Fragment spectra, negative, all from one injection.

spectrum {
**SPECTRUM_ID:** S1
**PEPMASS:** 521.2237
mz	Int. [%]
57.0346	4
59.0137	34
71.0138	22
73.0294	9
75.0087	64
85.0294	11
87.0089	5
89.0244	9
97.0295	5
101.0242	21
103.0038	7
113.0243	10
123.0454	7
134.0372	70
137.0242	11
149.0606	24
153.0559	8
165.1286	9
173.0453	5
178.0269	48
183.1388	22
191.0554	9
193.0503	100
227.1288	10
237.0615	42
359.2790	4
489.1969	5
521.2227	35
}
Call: Candidate ion formulas, none certain: C23H37O13-, score 0.83; C24H41O8S2-, score 0.08. Assuming C23H37O13-: peaks explained: 489.1969 C22H33O12-, 237.0615 C8H13O8-, 227.1288 C12H19O4-, 193.0503 C10H9O4-, 191.0554 C7H11O6-, 183.1388 C11H19O2-, 173.0453 C7H9O5-, 165.1286 C11H17O-, 153.0559 C8H9O3-, 149.0606 C9H9O2-, 137.0242 C7H5O3-, 123.0454 C7H7O2-, 113.0243 C5H5O3-, 103.0038 C3H3O4-, 101.0242 C4H5O3-, 97.0295 C5H5O2-, 89.0244 C3H5O3-, 87.0089 C3H3O3-, 85.0294 C4H5O2-, 75.0087 C2H3O3-, 73.0294 C3H5O2-, 71.0138 C3H3O2-, 59.0137 C2H3O2-, 57.0346 C3H5O-. CE 27.5.

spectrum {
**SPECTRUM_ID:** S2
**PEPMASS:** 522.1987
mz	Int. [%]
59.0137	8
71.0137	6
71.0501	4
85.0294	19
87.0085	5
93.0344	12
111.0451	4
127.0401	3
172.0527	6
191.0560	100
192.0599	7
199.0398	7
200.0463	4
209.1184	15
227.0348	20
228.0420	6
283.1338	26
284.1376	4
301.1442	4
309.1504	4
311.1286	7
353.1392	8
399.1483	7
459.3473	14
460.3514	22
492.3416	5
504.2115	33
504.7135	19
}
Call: Small ions: 93.0344 C6H5O-, 87.0085 C3H3O3-, 85.0294 C4H5O2-, 71.0137 C3H3O2-, 59.0137 C2H3O2-. CE 27.5.

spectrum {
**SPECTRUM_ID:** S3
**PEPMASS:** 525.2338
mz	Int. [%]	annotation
57.0345	100	C3H5O-
59.0138	93	C2H3O2-
71.0137	8	C3H3O2-
89.0245	7	C3H5O3-
92.1006	2
101.0240	3
113.0244	6	C5H5O3-
119.0500	5	C8H7O-
123.0820	5	C8H11O-
134.0732	9
135.0449	8	C8H7O2-
136.0519	2
149.0970	6	C10H13O-
173.0966	5	C12H13O-
183.1020	6	C10H15O3-
189.1283	47	C13H17O-
191.0558	9	C7H11O6-
195.0658	22	C10H11O4-
196.0696	14
197.0716	8
201.1284	16	C14H17O-
215.1085	5	C14H15O2-
227.1083	12	C15H15O2-
259.1701	60	C17H23O2-
285.1497	22	C18H21O3-
303.1601	62	C18H23O4-
303.1948	2
}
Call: Tentative composition C26H37O11-. Estimated probability 0.89. CE 27.5.

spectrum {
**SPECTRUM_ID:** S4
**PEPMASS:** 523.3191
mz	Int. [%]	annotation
92.1008	6
156.9490	2
417.1188	2
487.3428	100	C30H47O5- loss of HCl
}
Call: [M+Cl]- of C30H48O5; best candidate, uncertain: Asiatic Acid, CC1CCC2(C(=O)O)CCC3(C)C(=CCC4C5(C)CC(O)C(O)C(C)(CO)C5CCC43C)C2C1C. Class: Prenol lipids. Estimated probability 0.61. CE 27.5.
Candidates for C30H48O5 [M+Cl]-, with the chance of each: Asiatic Acid, CC1CCC2(C(=O)O)CCC3(C)C(=CCC4C5(C)CC(O)C(O)C(C)(CO)C5CCC43C)C2C1C, p=0.61 | euscaphic acid, CC1CCC2(C(=O)O)CCC3(C)C(=CCC4C5(C)CC(O)C(O)C(C)(C)C5CCC43C)C2C1(C)O, p=0.11 | bayogenin, CC1(C)CCC2(C(=O)O)CCC3(C)C(=CCC4C5(C)CC(O)C(O)C(C)(CO)C5CCC43C)C2C1, p=0.09 | none of these, p=0.19

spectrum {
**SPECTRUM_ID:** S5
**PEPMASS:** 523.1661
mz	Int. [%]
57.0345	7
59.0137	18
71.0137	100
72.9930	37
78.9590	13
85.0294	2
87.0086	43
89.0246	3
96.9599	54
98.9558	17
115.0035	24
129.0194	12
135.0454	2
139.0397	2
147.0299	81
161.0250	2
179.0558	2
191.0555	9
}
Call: Small ions: 147.0299 C5H7O5-, 129.0194 C5H5O4-, 115.0035 C4H3O4-, 87.0086 C3H3O3-, 72.9930 C2HO3-, 71.0137 C3H3O2-, 59.0137 C2H3O2-, 57.0345 C3H5O-. Candidate ion formulas, none certain: C25H32ClN2O6S-, score 0.09. CE 27.5.

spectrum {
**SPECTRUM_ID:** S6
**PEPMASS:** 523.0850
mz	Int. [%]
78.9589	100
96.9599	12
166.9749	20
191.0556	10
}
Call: Reads as inorganic or metal-containing ion. Estimated probability 0.65. CE 27.5.

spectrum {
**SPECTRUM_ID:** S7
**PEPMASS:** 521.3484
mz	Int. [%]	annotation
59.0137	18	C2H3O2-
60.9930	5	CHO3-
71.0137	7	C3H3O2-
71.0500	8	C4H7O-
73.0294	5	C3H5O2-
85.0294	8	C4H5O2-
93.0345	6	C6H5O-
101.0241	3
191.0561	42	C7H11O6-
192.0602	3
209.1181	4
227.0346	3
283.1343	4	C18H19O3-
393.3170	5	C28H41O- loss of C2H8O6
411.3263	5	C28H43O2- loss of C2H6O5
421.3097	4	C29H41O2- loss of CH8O5
427.3210	10	C28H43O3- loss of C2H6O4
429.3351	3
439.3233	10
457.3318	12	C29H45O4- loss of CH2O2 + H2O
459.3480	100	C29H47O4- loss of CH2O3
461.2377	2
473.3265	3
491.3377	19	C29H47O6- loss of CH2O
504.2120	7
521.3486	36	C30H49O7- precursor
}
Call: Tentative composition C30H49O7-. Estimated probability 0.59. CE 27.5.

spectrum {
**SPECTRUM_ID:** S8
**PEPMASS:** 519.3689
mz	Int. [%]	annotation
59.0137	100	C2H3O2-
191.0555	3
}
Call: Tentative composition C31H51O6-. Estimated probability 0.78. CE 27.5.

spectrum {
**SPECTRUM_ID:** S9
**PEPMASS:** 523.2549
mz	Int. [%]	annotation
59.0137	100	C2H3O2-
61.9883	5
71.0137	15	C3H3O2-
73.0294	9	C3H5O2-
85.0293	9	C4H5O2-
89.0243	7	C3H5O3-
101.0241	10	C4H5O3-
113.0243	8	C5H5O3-
191.0564	10	C7H11O6-
419.2437	2
463.2540	4
}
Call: Tentative composition C27H39O10-. Estimated probability 0.51. CE 27.5.

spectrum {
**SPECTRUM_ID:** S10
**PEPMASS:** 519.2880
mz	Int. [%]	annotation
59.0137	100	C2H3O2-
61.9885	27
161.9685	7
191.0559	14
197.0082	7
471.3094	43	C29H43O5- loss of CHCl
483.3152	12
}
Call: Tentative composition C30H44ClO5-. Estimated probability 0.51. CE 27.5.

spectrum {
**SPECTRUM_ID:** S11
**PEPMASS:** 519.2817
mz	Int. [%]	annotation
55.0187	2
57.0344	3
59.0137	100	C2H3O2-
61.9883	3
71.0137	14	C3H3O2-
71.0501	2
73.0293	5	C3H5O2-
80.9167	3
83.0139	4	C4H3O2-
85.0294	10	C4H5O2-
101.0243	9	C4H5O3-
113.0244	6	C5H5O3-
191.0560	10	C7H11O6-
415.2698	23	C22H39O7- loss of C3H4O4
433.2805	17	C22H41O8- loss of C3H2O3
457.3334	6
}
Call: Tentative composition C25H43O11-. Estimated probability 0.84. CE 27.5.

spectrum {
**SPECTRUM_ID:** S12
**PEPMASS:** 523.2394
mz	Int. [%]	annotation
59.0138	12	C2H3O2-
71.0137	5	C3H3O2-
89.0242	3
101.0244	2
113.0240	2
135.0450	2
165.1279	5	C11H17O-
183.1387	100	C11H19O2-
191.0557	5	C7H11O6-
207.1380	2
227.1286	5	C12H19O4-
251.1287	3
301.1653	39	C15H25O6-
}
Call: Ion C23H39O13-, likely [M+CH3COO]- of C21H36O11; structure open. Estimated probability 0.75. CE 27.5.

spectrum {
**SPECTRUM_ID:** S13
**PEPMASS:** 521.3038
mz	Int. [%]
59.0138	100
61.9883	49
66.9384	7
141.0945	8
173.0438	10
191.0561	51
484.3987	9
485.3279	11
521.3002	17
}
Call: Neutral losses: HCl to 485.3279. Small ions: 59.0138 C2H3O2-. CE 27.5.

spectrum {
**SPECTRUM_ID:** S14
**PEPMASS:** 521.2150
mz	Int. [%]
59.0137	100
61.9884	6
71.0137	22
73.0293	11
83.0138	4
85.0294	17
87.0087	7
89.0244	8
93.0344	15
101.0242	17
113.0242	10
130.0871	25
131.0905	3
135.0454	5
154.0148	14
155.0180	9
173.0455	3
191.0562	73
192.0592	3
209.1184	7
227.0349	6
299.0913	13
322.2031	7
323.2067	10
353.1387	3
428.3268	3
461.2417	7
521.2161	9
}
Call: Small ions: 154.0148 C6H4NO4-, 130.0871 C6H12NO2-, 113.0242 C5H5O3-, 101.0242 C4H5O3-, 93.0344 C6H5O-, 89.0244 C3H5O3-, 87.0087 C3H3O3-, 85.0294 C4H5O2-, 73.0293 C3H5O2-, 71.0137 C3H3O2-, 59.0137 C2H3O2-. CE 27.5.

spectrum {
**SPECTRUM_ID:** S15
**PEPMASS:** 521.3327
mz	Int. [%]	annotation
55.0187	7	C3H3O-
57.0344	6	C3H5O-
59.0137	45	C2H3O2-
71.0137	29	C3H3O2-
73.0293	12	C3H5O2-
75.0086	24	C2H3O3-
83.0137	7	C4H3O2-
85.0294	18	C4H5O2-
88.9879	8	C2HO4-
89.0242	8	C3H5O3-
101.0242	26	C4H5O3-
103.0034	13	C3H3O4-
113.0243	12	C5H5O3-
123.0449	17	C7H7O2-
134.0372	19	C8H6O2-•
137.0243	6	C7H5O3-
149.0609	6	C9H9O2-
153.0557	16	C8H9O3-
165.1281	7	C11H17O-
178.0267	12	C9H6O4-•
183.1388	18	C11H19O2-
191.0557	16	C7H11O6-
193.0503	25	C10H9O4-
227.1291	10	C12H19O4-
237.0616	16	C8H13O8-
359.2803	15	C20H39O5- loss of C6H10O5
489.1981	6
521.3333	100	C26H49O10- precursor
}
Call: Tentative composition C26H49O10-. Estimated probability 0.69. CE 27.5.
Candidates for C26H50O10 [M-H]-, with the chance of each: polysorbate 20, CCCCCCCCCCCC(=O)OCCOCC(OCCO)C1OCC(OCCO)C1OCCO, p=0.15 | CCCCCCCCCCC(CCC)OC1OC(CO)C(OC2OC(CO)C(O)C(O)C2O)CC1O, p=0.03 | none of these, p=0.82

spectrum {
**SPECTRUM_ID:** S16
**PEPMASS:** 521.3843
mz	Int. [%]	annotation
59.0137	100	C2H3O2-
191.0559	7	C7H11O6-
473.3279	4
}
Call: Ion C31H53O6-, likely [M-H]- of C31H54O6; structure open. Estimated probability 0.73. CE 27.5.

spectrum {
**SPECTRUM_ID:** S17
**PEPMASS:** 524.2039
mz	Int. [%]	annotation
59.0138	19	C2H3O2-
61.9883	7
71.0137	11	C3H3O2-
85.0295	5	C4H5O2-
89.0244	6	C3H5O3-
94.0662	5	C6H8N-
107.0376	5
116.9282	5
122.0610	44	C7H8NO-
132.0454	9	C8H6NO-
134.0611	8	C8H8NO-
152.0717	64	C8H10NO2-
165.1281	5	C11H17O-
183.1389	100	C11H19O2-
184.1423	65
190.0509	11	C10H8NO3-
191.0564	17	C7H11O6-
239.1189	12	C15H15N2O-
253.0618	6	C14H9N2O3-
280.0853	4
283.1086	33	C16H15N2O3-
285.0413	11
295.1082	11	C17H15N2O3-
301.1655	26
302.1693	34
448.1867	10	C25H26N3O5- loss of C2H4O3
492.1788	15	C26H26N3O7- loss of CH4O
524.2036	89	C27H30N3O8- precursor
}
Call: Tentative composition C27H30N3O8-. Estimated probability 0.63. CE 27.5.

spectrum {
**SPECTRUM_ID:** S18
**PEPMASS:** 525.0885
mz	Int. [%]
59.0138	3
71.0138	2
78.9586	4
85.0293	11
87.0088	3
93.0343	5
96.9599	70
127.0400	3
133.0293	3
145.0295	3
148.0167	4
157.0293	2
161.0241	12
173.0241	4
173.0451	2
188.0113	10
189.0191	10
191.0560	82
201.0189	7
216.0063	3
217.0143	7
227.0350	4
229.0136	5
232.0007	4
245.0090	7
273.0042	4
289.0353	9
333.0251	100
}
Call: Small ions: 85.0293 C4H5O2-. Candidate ion formulas, none certain: C23H25O10S2-, score 0.21. CE 27.5.

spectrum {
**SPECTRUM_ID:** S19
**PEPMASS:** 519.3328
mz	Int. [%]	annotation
59.0137	94	C2H3O2-
61.9881	3
63.0433	2
67.0371	2
71.0502	14	C4H7O-
90.8742	3
92.1081	10
93.0812	3
191.0553	3
222.7559	3
249.2214	4	C17H29O-
293.2127	4	C18H29O3-
307.8103	3
329.7494	3
339.2664	3
385.2620	4
457.3331	32	C29H45O4- loss of CH2O3
470.6879	3
501.3210	17	C30H45O6- loss of H2O
519.3328	100	C30H47O7- precursor
}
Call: Tentative composition C30H47O7-. Estimated probability 0.61. CE 27.5.

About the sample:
Study organism: Nerium oleander
Instrument: Q Exactive
Data set: Reference metabolome of Nerium oleander, several tissues, redundant spectra removed
